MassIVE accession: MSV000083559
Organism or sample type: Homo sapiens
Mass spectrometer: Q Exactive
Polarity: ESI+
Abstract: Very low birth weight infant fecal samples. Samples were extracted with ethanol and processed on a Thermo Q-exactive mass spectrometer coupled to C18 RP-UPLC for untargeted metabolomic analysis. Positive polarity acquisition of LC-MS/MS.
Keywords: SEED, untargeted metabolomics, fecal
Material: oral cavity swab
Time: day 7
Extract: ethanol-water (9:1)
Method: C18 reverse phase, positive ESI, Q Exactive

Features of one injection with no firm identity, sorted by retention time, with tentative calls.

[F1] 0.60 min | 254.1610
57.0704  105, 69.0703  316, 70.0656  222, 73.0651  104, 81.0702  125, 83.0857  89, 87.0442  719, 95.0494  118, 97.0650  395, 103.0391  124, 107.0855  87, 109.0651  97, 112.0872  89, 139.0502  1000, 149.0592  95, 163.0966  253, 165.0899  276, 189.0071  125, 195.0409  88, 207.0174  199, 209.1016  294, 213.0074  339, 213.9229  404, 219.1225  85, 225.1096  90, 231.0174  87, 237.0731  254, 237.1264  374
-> Ion formula probably C10H24NO6+. This scan alone may not settle the call.

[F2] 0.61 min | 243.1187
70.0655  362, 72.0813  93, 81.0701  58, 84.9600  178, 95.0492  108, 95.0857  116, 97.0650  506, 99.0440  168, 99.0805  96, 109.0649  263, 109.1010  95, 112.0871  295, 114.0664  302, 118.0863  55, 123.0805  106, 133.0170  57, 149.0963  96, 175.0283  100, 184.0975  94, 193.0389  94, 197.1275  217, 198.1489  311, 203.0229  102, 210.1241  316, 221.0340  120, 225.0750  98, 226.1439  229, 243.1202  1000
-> Low-mass fragments fit 81.0701 C6H9+.

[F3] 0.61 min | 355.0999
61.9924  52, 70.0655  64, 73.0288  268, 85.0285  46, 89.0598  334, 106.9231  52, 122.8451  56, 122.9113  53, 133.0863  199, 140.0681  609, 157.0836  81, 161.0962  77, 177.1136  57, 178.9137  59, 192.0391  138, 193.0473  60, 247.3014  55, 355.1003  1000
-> Low-mass fragments fit 89.0598 C4H9O2+, 85.0285 C4H5O2+, 73.0288 C3H5O2+, 70.0655 C4H8N+. Commonly read as 89.0598 (polyethylene glycol unit), though other structures fit.

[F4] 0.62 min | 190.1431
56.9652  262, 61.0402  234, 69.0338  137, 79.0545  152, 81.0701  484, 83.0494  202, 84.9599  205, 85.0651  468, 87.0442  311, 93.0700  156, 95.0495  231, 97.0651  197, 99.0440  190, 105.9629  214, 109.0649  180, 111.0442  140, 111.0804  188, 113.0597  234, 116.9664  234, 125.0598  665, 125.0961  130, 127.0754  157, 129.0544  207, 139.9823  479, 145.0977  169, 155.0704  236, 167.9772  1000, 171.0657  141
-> Likely formula C9H16O3 ([M+NH4]+, ion C9H20NO3+). Much of the strong signal is not assigned to this ion.

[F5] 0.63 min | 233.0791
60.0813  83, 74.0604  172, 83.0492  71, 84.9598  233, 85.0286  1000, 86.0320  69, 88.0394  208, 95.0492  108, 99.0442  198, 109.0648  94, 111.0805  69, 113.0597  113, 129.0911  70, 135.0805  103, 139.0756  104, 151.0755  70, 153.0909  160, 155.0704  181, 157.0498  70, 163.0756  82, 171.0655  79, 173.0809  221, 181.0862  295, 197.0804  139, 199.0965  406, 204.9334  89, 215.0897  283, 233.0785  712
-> Ion formula probably C11H14NaO4+. This spectrum alone may not be enough to confirm it. Estimated probability 0.65.
Assigned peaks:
- 233.0785: C11H14NaO4+ (precursor)
- 197.0804: C10H13O4+ (loss of CHNa)
- 181.0862: C10H13O3+ (loss of CHNaO)
- 173.0809: C8H13O4+ (loss of C3HNa)
- 171.0655: C8H11O4+ (loss of C3H3Na)
- 163.0756: C10H11O2+ (loss of CH3NaO2)
- 157.0498: C7H9O4+ (loss of C4H5Na)
- 155.0704: C8H11O3+ (loss of C3H3NaO)
- 153.0909: C9H13O2+ (loss of C2HNaO2)
- 151.0755: C9H11O2+ (loss of C2H3NaO2)
- 139.0756: C8H11O2+ (loss of C3H3NaO2)
- 135.0805: C9H11O+ (loss of C2H3NaO3)
- 129.0911: C7H13O2+
- 113.0597: C6H9O2+
- 111.0805: C7H11O+
- 109.0648: C7H9O+
- 99.0442: C5H7O2+
- 95.0492: C6H7O+
- 85.0286: C4H5O2+
- 83.0492: C5H7O+

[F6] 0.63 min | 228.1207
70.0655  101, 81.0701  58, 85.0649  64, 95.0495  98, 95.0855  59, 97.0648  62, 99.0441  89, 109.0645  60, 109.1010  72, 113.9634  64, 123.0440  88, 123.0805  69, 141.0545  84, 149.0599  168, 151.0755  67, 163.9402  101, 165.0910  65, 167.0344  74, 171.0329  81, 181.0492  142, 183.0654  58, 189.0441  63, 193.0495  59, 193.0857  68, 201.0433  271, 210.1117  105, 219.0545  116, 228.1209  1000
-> Ion formula probably C9H19NNaO4+. This scan alone may not settle the call.

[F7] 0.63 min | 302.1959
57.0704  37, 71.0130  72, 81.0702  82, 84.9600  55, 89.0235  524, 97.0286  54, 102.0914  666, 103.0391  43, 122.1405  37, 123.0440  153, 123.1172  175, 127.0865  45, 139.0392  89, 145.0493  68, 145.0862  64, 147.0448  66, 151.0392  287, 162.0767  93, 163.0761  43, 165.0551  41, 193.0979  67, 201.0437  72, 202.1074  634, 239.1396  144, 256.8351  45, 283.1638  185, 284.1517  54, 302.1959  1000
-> Ion formula probably C15H28NO5+. Estimated probability 0.76.
Assigned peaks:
- 302.1959: C15H28NO5+ (precursor)
- 202.1074: C9H16NO4+
- 165.0551: C9H9O3+
- 163.0761: C10H11O2+
- 162.0767: C6H12NO4+
- 151.0392: C8H7O3+
- 147.0448: C9H7O2+
- 145.0862: C7H13O3+
- 145.0493: C6H9O4+
- 139.0392: C7H7O3+
- 123.1172: C9H15+
- 123.0440: C7H7O2+
- 103.0391: C4H7O3+
- 102.0914: C5H12NO+
- 97.0286: C5H5O2+
- 89.0235: C3H5O3+
- 81.0702: C6H9+
- 71.0130: C3H3O2+
- 57.0704: C4H9+

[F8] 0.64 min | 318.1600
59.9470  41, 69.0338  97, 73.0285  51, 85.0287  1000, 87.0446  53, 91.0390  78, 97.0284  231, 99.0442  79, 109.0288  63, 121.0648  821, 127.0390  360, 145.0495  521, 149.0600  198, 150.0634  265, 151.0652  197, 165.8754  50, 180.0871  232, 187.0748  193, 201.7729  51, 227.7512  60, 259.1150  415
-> Low-mass fragments fit 109.0288 C6H5O2+, 91.0390 C3H7O3+, 87.0446 C4H7O2+, 85.0287 C4H5O2+, 73.0285 C3H5O2+.

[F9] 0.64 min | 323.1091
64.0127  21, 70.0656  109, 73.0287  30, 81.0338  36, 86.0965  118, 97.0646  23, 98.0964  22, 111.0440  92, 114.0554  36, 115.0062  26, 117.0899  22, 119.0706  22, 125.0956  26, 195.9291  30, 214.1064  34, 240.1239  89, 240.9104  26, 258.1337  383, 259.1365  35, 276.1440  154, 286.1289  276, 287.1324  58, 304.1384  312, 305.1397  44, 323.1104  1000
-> Low-mass fragments fit 119.0706 C5H11O3+, 114.0554 C5H8NO2+, 98.0964 C6H12N+, 86.0965 C5H12N+, 73.0287 C3H5O2+, 70.0656 C4H8N+. Commonly read as 86.0965 (leucine or isoleucine immonium), 70.0656 (proline immonium), though other structures fit.

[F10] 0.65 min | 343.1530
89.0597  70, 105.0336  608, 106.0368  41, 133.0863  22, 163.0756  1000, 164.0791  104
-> Tentatively Di(propylene glycol) dibenzoate, CC(COCC(C)OC(=O)c1ccccc1)OC(=O)c1ccccc1 (C20H22O5, [M+H]+). Likely class: Benzene and substituted derivatives. Estimated probability 0.61.
Assigned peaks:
- 163.0756: C10H11O2+
- 105.0336: C7H5O+
Ranked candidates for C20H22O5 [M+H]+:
- Di(propylene glycol) dibenzoate, CC(COCC(C)OC(=O)c1ccccc1)OC(=O)c1ccccc1 (61%)
- 2-(2-benzoyloxypropoxy)propyl benzoate, CC(COC(=O)c1ccccc1)OCC(C)OC(=O)c1ccccc1 (11%)
- 3-(3-benzoyloxypropoxy)propyl benzoate, O=C(OCCCOCCCOC(=O)c1ccccc1)c1ccccc1 (10%)
- 2-(1-benzoyloxypropan-2-yloxy)propyl benzoate, CC(COC(=O)c1ccccc1)OC(C)COC(=O)c1ccccc1 (9%)
- other (9%)

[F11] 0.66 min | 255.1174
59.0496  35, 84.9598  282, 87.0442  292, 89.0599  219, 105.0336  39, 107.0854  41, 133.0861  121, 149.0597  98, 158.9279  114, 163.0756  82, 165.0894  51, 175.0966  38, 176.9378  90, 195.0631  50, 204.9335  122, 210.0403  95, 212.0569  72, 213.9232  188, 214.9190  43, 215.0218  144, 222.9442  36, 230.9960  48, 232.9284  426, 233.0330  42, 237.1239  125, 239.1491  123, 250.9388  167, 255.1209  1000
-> Low-mass fragments fit 107.0854 C8H11+, 89.0599 C4H9O2+, 87.0442 C4H7O2+, 59.0496 C3H7O+. Commonly read as 89.0599 (polyethylene glycol unit), though other structures fit.

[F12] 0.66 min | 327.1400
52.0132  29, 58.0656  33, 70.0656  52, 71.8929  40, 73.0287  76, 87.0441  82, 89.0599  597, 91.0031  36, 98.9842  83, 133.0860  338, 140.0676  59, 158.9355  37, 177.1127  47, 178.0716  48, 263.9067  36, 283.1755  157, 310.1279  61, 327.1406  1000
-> Candidate ion formulas, none certain: C11H23N2O9+ 0.17. Low-mass fragments fit 89.0599 C4H9O2+, 87.0441 C4H7O2+, 73.0287 C3H5O2+, 70.0656 C4H8N+, 58.0656 C3H8N+. Commonly read as 89.0599 (polyethylene glycol unit), though other structures fit.

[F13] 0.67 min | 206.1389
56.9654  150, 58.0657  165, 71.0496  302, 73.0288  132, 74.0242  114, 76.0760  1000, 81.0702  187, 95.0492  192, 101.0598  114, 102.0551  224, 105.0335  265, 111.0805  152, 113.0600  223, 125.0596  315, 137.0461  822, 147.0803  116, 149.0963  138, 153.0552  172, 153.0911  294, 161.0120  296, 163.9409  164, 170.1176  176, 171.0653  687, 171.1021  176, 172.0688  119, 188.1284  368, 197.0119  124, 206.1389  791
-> [M+H]+ of C9H19NO4; probably Dexpanthenol, CC(C)(CO)C(O)C(=O)NCCCO or a near isomer. Estimated probability 0.74.
Assigned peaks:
- 206.1389: C9H20NO4+ (precursor)
- 188.1284: C9H18NO3+ (loss of H2O)
- 171.1021: C9H15O3+ (loss of H2O + NH3)
- 170.1176: C9H16NO2+ (loss of 2 H2O)
- 153.0911: C9H13O2+ (loss of 2 H2O + NH3)
- 125.0596: C7H9O2+ (loss of C2H11NO2)
- 113.0600: C6H9O2+ (loss of C3H11NO2)
- 111.0805: C7H11O+ (loss of C2H9NO3)
- 105.0335: C7H5O+
- 102.0551: C4H8NO2+
- 101.0598: C5H9O2+
- 95.0492: C6H7O+
- 81.0702: C6H9+
- 76.0760: C3H10NO+
- 74.0242: C2H4NO2+
- 73.0288: C3H5O2+
- 71.0496: C4H7O+
- 58.0657: C3H8N+
Ranked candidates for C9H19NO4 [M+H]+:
- Dexpanthenol, CC(C)(CO)C(O)C(=O)NCCCO (47%)
- 2,4-dihydroxy-N-(3-hydroxypropyl)-2,3-dimethylbutanamide, CC(CO)C(C)(O)C(=O)NCCCO (4%)
- CC(C)(CO)C(O)C(=O)OCCCN (in silico) (3%)
- other (46%)

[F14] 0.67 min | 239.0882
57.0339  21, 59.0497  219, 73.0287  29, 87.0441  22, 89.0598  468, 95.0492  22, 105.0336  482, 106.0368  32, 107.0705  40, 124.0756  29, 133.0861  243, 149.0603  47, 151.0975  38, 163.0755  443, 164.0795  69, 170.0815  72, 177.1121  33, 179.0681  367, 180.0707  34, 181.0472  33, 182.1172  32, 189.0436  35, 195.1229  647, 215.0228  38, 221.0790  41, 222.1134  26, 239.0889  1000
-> Ion formula probably C10H16NaO5+. This scan alone may not settle the call. Estimated probability 0.73.
Assigned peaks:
- 239.0889: C10H16NaO5+ (precursor)
- 221.0790: C10H14NaO4+ (loss of H2O)
- 181.0472: C7H10NaO4+ (loss of C3H6O)
- 179.0681: C8H12NaO3+ (loss of C2H4O2)
- 163.0755: C10H11O2+ (loss of H5NaO3)
- 151.0975: C6H15O4+ (loss of C4HNaO)
- 149.0603: C9H9O2+ (loss of CH7NaO3)
- 133.0861: C6H13O3+
- 107.0705: C4H11O3+
- 105.0336: C7H5O+
- 89.0598: C4H9O2+
- 73.0287: C3H5O2+
- 59.0497: C3H7O+

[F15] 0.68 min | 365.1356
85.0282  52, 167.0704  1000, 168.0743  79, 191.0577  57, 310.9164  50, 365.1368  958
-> Ion formula probably C20H22NaO5+. Another ion of the same compound would help confirm this. Estimated probability 0.82.
Assigned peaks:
- 365.1368: C20H22NaO5+ (precursor)
- 167.0704: C9H11O3+
- 85.0282: C4H5O2+

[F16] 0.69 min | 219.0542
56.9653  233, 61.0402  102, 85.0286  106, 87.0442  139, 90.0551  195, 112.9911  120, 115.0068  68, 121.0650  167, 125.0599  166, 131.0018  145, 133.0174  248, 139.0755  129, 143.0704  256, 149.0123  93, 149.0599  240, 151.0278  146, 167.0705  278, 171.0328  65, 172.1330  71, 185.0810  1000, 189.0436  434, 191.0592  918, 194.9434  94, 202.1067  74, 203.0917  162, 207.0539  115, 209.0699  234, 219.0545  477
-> Reads as calcium adduct ion (CaC7H15O5+). This scan alone may not settle the call. Estimated probability 0.95.

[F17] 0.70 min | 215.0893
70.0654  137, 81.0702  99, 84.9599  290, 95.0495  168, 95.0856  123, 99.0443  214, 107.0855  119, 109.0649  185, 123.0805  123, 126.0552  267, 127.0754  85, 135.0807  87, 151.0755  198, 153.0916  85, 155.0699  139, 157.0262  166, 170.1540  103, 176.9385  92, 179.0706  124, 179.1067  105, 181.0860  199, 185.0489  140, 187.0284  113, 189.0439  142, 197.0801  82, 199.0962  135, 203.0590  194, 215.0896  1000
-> Neutral losses: H2O to 197.0801. Low-mass fragments fit 70.0654 C4H8N+. Commonly read as 70.0654 (proline immonium), though other structures fit.

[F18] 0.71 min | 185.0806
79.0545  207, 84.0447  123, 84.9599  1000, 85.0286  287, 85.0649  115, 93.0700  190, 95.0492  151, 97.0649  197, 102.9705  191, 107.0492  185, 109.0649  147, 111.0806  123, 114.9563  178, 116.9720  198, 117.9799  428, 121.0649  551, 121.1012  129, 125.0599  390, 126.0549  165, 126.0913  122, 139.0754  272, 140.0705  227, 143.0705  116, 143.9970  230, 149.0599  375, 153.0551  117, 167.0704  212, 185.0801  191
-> Likely formula C9H12O4 ([M+H]+, ion C9H13O4+). Estimated probability 0.79.
Assigned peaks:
- 185.0801: C9H13O4+ (precursor)
- 167.0704: C9H11O3+ (loss of H2O)
- 153.0551: C8H9O3+ (loss of CH4O)
- 149.0599: C9H9O2+ (loss of 2 H2O)
- 143.0705: C7H11O3+ (loss of C2H2O)
- 139.0754: C8H11O2+ (loss of CH2O2)
- 125.0599: C7H9O2+ (loss of C2H4O2)
- 121.0649: C8H9O+ (loss of CH2O2 + H2O)
- 111.0806: C7H11O+ (loss of C2H2O3)
- 109.0649: C7H9O+ (loss of C2H4O3)
- 107.0492: C7H7O+ (loss of C2H6O3)
- 97.0649: C6H9O+ (loss of C3H4O3)
- 95.0492: C6H7O+ (loss of C3H6O3)
- 93.0700: C7H9+ (loss of C2H4O4)
- 85.0649: C5H9O+
- 85.0286: C4H5O2+
- 79.0545: C6H7+

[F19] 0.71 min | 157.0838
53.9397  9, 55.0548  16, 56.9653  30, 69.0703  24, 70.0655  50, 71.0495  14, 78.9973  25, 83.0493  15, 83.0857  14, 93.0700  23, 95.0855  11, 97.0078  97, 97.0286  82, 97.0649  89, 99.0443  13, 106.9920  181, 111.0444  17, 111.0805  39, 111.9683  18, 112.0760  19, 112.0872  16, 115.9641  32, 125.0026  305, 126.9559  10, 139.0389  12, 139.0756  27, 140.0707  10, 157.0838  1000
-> Low-mass fragments fit 111.0444 C6H7O2+.
